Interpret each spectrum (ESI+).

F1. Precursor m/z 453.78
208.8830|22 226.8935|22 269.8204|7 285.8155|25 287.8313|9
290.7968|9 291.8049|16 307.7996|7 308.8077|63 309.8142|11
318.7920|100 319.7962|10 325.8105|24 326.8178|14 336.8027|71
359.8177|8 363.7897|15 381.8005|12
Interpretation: Reads as inorganic or metal-containing ion. Estimated probability 0.80. Retention time: 11.0 min.

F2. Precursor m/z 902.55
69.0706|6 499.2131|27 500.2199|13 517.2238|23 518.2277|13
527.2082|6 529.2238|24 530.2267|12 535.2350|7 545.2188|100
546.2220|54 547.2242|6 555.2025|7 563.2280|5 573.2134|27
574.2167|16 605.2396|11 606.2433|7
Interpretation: Ion C55H73N4O7+, likely [M+H]+ of C55H72N4O7; structure open. The selected precursor is its M+1 isotope peak. Estimated probability 0.82. Retention time: 11.0 min.

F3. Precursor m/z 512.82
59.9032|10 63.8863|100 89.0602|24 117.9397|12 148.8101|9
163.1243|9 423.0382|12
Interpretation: Reads as inorganic or metal-containing ion. Estimated probability 0.65. Retention time: 11.0 min.

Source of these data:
Species: Euphorbiaceae
MS platform: Q-Exactive Plus
Preparation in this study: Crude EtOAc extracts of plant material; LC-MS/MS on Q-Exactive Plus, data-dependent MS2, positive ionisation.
Extract: ethyl acetate
Setting: New Caledonia
Method: Q-Exactive Plus, ddMS2, positive mode
Material: plant crude extract
Title: New Caledonian Euphorbiaceae part2
